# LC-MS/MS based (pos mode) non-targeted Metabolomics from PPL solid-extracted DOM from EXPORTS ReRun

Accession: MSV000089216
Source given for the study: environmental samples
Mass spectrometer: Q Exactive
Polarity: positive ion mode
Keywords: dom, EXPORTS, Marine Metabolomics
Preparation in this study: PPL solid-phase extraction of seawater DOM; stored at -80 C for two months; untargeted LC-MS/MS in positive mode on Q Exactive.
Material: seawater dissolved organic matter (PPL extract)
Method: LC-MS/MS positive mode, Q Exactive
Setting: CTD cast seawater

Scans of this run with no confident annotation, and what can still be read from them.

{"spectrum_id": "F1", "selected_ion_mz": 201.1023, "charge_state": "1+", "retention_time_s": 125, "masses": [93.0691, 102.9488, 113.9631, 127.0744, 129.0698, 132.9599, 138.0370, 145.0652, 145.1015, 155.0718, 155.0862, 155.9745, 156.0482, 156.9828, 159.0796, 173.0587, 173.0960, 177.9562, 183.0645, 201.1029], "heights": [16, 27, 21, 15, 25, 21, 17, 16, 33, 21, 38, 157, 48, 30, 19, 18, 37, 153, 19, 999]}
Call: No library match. No formula scored well. By mass alone: 155.0862 C12H11+, 145.1015 C11H13+, 129.0698 C10H9+.

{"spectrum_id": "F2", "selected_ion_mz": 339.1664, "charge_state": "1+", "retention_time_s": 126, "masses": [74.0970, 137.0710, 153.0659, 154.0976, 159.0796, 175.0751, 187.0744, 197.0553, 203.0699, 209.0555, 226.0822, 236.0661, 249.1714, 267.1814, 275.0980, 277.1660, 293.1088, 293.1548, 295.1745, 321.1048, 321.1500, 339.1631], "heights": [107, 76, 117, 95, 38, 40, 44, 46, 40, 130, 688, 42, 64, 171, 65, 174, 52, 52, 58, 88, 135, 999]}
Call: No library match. No formula scored well. By mass alone: 154.0976 C7H12N3O+, 153.0659 C7H9N2O2+, 137.0710 C7H9N2O+, 74.0970 C4H12N+.

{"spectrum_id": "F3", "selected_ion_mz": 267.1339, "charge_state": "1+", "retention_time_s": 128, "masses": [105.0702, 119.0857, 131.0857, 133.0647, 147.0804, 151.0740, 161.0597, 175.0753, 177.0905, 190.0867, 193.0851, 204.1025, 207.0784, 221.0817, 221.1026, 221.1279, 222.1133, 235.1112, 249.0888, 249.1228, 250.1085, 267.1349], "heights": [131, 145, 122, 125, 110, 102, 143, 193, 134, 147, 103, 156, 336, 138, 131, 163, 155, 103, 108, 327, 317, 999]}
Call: Ion formula probably C13H19N2O4+.
Possible structures for C13H18N2O4 [M+H]+ (probability): COc1cc(OC)nc(C2CCCCC2C(=O)O)n1 0.13 | not listed 0.87
Fragment ions: 105.0702 = C8H9+ | 119.0857 = C9H11+ | 131.0857 = C10H11+ | 133.0647 = C9H9O+ | 147.0804 = C10H11O+ | 161.0597 = C10H9O2+ | 175.0753 = C11H11O2+ | 190.0867 = C11H12NO2+ | 204.1025 = C12H14NO2+ | 221.0817 = C12H13O4+ | 222.1133 = C12H16NO3+ | 250.1085 = C13H16NO4+ | 267.1349 = C13H19N2O4+ (precursor)

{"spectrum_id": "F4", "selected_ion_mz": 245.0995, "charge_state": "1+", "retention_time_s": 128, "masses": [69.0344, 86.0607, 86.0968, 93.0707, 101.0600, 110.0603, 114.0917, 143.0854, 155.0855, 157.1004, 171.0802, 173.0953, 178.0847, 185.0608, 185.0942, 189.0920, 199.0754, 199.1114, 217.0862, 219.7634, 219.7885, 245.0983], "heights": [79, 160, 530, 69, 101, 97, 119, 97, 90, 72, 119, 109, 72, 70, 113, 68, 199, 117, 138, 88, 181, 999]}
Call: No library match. No formula scored well. By mass alone: 114.0917 C6H12NO+, 110.0603 C6H8NO+, 101.0600 C5H9O2+, 86.0968 C5H12N+.

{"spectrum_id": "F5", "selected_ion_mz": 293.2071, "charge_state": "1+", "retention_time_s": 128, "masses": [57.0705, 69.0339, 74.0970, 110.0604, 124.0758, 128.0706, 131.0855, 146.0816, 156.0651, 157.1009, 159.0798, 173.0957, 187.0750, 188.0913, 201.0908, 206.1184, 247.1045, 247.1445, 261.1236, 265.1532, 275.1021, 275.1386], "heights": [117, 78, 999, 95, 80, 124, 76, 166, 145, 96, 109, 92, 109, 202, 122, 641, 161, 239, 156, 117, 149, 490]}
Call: Ion formula probably C13H29N2O5+. This ion alone may not settle the call.

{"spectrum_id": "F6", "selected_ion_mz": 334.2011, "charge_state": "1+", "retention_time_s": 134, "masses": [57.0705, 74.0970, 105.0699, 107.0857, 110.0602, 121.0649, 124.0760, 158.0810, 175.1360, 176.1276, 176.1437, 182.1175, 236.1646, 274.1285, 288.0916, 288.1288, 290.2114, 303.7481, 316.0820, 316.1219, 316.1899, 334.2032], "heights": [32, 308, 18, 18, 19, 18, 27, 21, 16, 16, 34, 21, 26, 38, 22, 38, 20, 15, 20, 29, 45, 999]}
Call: Ion formula probably C19H28NO4+.
Fragment ions: 57.0705 = C4H9+ | 74.0970 = C4H12N+ | 105.0699 = C8H9+ | 107.0857 = C8H11+ | 110.0602 = C6H8NO+ | 121.0649 = C8H9O+ | 124.0760 = C7H10NO+ | 158.0810 = C7H12NO3+ | 176.1437 = C12H18N+ | 182.1175 = C10H16NO2+ | 236.1646 = C14H22NO2+ | 290.2114 = C18H28NO2+ | 334.2032 = C19H28NO4+ (precursor)

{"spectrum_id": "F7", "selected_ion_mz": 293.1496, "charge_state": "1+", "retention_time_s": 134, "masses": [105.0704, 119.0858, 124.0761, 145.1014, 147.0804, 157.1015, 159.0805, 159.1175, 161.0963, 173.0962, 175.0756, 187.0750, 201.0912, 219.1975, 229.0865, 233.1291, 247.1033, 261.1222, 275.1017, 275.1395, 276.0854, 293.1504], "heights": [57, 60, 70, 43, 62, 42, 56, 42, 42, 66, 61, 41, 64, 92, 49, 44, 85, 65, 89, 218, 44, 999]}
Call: Ion formula probably C15H21N2O4+.
Fragment ions: 105.0704 = C8H9+ | 119.0858 = C9H11+ | 124.0761 = C7H10NO+ | 145.1014 = C11H13+ | 147.0804 = C10H11O+ | 157.1015 = C12H13+ | 159.0805 = C11H11O+ | 159.1175 = C12H15+ | 161.0963 = C11H13O+ | 173.0962 = C12H13O+ | 175.0756 = C11H11O2+ | 187.0750 = C12H11O2+ | 201.0912 = C13H13O2+ | 229.0865 = C14H13O3+ | 233.1291 = C13H17N2O2+ | 275.1395 = C15H19N2O3+ | 293.1504 = C15H21N2O4+ (precursor)

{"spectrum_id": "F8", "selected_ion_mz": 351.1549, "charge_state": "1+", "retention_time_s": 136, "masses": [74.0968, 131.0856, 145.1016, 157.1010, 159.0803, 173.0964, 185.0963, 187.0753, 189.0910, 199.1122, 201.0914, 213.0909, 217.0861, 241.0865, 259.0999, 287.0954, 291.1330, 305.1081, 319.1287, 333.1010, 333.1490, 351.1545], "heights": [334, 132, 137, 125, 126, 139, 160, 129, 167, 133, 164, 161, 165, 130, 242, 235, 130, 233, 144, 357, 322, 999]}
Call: Ion formula probably C17H23N2O6+. This ion alone may not settle the call.
Fragment ions: 74.0968 = C4H12N+ | 131.0856 = C10H11+ | 145.1016 = C11H13+ | 157.1010 = C12H13+ | 159.0803 = C11H11O+ | 173.0964 = C12H13O+ | 185.0963 = C13H13O+ | 187.0753 = C12H11O2+ | 189.0910 = C12H13O2+ | 199.1122 = C14H15O+ | 201.0914 = C13H13O2+ | 213.0909 = C14H13O2+ | 217.0861 = C13H13O3+ | 241.0865 = C15H13O3+ | 351.1545 = C17H23N2O6+ (precursor)

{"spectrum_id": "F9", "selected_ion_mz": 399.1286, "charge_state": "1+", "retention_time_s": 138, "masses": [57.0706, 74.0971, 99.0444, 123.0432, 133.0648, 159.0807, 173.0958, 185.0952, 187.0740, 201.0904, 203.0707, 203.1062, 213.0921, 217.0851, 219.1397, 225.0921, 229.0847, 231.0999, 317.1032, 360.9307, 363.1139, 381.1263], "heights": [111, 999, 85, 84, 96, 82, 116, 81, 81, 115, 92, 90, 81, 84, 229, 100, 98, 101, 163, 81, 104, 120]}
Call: Ion formula C18H23O10+; adduct and structure open. A better scan would help confirm this. Some main peaks are unassigned, so the spectrum may be mixed.

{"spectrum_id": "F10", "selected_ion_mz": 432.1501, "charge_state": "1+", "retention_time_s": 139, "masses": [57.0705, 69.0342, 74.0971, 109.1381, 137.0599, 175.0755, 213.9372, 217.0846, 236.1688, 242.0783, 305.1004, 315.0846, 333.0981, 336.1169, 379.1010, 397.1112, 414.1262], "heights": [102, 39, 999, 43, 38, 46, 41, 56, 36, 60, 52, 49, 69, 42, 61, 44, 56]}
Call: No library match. No formula scored well. By mass alone: 74.0971 C4H12N+, 57.0705 C4H9+.

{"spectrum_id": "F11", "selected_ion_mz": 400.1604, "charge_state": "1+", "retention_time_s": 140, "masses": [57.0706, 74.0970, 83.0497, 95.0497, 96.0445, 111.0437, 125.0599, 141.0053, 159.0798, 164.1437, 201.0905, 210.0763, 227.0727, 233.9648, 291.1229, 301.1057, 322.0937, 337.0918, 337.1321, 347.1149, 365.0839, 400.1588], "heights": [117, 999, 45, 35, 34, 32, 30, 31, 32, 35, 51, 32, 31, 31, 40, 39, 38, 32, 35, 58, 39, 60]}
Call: Ion formula probably C18H26NO9+.
Fragment ions: 57.0706 = C4H9+ | 74.0970 = C4H12N+ | 83.0497 = C5H7O+ | 400.1588 = C18H26NO9+ (precursor)

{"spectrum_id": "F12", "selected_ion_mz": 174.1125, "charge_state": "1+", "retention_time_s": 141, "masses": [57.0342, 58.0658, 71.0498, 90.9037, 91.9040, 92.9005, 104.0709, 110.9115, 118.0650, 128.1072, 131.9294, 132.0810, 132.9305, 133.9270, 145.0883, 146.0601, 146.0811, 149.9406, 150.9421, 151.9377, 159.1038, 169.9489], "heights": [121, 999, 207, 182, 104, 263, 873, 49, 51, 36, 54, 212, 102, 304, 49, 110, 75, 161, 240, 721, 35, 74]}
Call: Ion C8H16NO3+, likely [M+H]+ of C8H15NO3; structure open.

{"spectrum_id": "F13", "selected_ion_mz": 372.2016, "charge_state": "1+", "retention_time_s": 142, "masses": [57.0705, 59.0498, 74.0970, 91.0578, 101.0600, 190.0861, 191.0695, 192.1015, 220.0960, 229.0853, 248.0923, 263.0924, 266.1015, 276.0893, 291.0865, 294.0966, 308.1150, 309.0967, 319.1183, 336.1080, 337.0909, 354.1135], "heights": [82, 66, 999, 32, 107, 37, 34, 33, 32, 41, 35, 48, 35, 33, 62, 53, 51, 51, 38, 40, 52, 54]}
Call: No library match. Tentative formulas, best first: C18H30NO7+ (score 0.16, explains 30%). By mass alone: 101.0600 C5H9O2+, 74.0970 C4H12N+, 59.0498 C3H7O+.

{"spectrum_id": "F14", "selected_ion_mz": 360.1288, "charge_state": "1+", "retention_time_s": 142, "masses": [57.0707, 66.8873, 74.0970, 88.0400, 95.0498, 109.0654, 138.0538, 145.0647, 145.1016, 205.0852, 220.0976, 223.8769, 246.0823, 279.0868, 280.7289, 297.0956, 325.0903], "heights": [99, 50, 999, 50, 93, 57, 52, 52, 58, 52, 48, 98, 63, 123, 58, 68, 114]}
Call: Ion formula probably C15H22NO9+.
Fragment ions: 57.0707 = C4H9+ | 95.0498 = C6H7O+ | 109.0654 = C7H9O+ | 145.0647 = C10H9O+ | 145.1016 = C11H13+ | 220.0976 = C12H14NO3+ | 246.0823 = C6H16NO9+ | 279.0868 = C14H15O6+

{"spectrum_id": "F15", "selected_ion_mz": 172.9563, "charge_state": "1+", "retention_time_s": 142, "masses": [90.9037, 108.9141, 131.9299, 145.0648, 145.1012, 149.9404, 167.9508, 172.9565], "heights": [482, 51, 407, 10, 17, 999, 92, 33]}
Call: Reads as inorganic or metal-containing ion.

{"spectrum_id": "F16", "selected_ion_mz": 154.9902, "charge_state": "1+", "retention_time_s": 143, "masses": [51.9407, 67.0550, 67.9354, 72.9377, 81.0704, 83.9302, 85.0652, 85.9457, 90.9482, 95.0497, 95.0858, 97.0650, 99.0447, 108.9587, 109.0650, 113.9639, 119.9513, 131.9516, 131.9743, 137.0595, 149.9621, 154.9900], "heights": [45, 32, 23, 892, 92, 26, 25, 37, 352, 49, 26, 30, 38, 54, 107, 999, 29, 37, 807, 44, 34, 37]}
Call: Reads as inorganic or metal-containing ion.

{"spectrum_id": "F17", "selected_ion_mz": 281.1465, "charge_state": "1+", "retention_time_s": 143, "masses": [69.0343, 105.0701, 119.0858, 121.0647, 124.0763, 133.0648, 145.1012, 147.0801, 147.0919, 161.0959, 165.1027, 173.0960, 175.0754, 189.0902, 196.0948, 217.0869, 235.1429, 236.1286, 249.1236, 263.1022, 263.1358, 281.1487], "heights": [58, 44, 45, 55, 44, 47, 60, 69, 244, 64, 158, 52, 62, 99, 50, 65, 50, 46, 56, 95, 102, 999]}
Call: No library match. No formula scored well. Neutral losses: H2O to 263.1358, CH2O2 to 235.1429. By mass alone: 124.0763 C7H10NO+.

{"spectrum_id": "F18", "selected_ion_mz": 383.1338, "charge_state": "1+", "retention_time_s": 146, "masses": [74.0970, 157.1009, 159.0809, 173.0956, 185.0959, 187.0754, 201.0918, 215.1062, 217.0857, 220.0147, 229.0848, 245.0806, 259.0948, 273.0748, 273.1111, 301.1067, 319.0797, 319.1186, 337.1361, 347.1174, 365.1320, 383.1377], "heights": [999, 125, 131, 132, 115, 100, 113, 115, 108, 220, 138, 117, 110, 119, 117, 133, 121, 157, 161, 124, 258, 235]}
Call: Ion formula C18H23O9+; adduct and structure open. A better scan would help confirm this.

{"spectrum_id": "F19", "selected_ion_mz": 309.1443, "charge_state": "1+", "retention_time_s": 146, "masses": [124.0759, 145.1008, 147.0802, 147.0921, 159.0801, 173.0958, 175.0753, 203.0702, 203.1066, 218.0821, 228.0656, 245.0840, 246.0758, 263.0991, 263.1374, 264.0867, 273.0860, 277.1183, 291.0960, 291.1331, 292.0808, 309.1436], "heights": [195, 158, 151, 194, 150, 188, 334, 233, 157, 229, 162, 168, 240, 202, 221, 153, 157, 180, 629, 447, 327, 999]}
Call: Ion formula C15H21N2O5+; adduct and structure open.
Fragment ions: 124.0759 = C7H10NO+ | 145.1008 = C11H13+ | 147.0802 = C10H11O+ | 147.0921 = C9H11N2+ | 159.0801 = C11H11O+ | 173.0958 = C12H13O+ | 175.0753 = C11H11O2+ | 203.0702 = C12H11O3+ | 203.1066 = C13H15O2+ | 218.0821 = C12H12NO3+ | 228.0656 = C13H10NO3+ | 264.0867 = C13H14NO5+ | 277.1183 = C14H17N2O4+ | 309.1436 = C15H21N2O5+ (precursor)

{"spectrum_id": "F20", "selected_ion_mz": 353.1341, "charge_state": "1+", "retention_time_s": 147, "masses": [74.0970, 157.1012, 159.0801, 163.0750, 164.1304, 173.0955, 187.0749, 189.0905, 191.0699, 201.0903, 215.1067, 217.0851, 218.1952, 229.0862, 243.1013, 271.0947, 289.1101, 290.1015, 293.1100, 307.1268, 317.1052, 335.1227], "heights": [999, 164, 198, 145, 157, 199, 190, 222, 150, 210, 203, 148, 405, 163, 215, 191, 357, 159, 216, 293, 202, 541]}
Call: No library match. No formula scored well. By mass alone: 74.0970 C4H12N+.

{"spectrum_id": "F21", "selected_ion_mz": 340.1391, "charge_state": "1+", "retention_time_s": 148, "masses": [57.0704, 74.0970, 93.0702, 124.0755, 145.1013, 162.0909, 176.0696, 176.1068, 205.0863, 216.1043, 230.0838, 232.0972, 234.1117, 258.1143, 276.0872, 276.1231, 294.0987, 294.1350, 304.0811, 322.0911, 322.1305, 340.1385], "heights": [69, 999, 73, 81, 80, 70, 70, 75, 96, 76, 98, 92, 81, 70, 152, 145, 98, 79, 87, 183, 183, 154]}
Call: Ion C16H22NO7+, likely [M+H]+ of C16H21NO7; structure open.
Fragment ions: 57.0704 = C4H9+ | 74.0970 = C4H12N+ | 93.0702 = C7H9+ | 124.0755 = C7H10NO+ | 145.1013 = C11H13+ | 162.0909 = C10H12NO+ | 176.1068 = C11H14NO+ | 205.0863 = C12H13O3+ | 232.0972 = C13H14NO3+ | 258.1143 = C15H16NO3+ | 276.0872 = C14H14NO5+ | 276.1231 = C15H18NO4+ | 294.0987 = C14H16NO6+ | 294.1350 = C15H20NO5+ | 340.1385 = C16H22NO7+ (precursor)

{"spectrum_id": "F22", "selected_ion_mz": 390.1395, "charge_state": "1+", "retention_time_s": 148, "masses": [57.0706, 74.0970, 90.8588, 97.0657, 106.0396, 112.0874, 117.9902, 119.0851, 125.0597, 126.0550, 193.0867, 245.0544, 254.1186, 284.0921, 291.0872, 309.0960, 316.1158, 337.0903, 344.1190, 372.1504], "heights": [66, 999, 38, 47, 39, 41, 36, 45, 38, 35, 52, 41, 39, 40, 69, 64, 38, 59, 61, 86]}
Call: Ion formula probably C16H24NO10+. This ion alone may not settle the call.
Fragment ions: 57.0706 = C4H9+ | 74.0970 = C4H12N+ | 97.0657 = C6H9O+ | 119.0851 = C9H11+ | 193.0867 = C11H13O3+ | 291.0872 = C15H15O6+
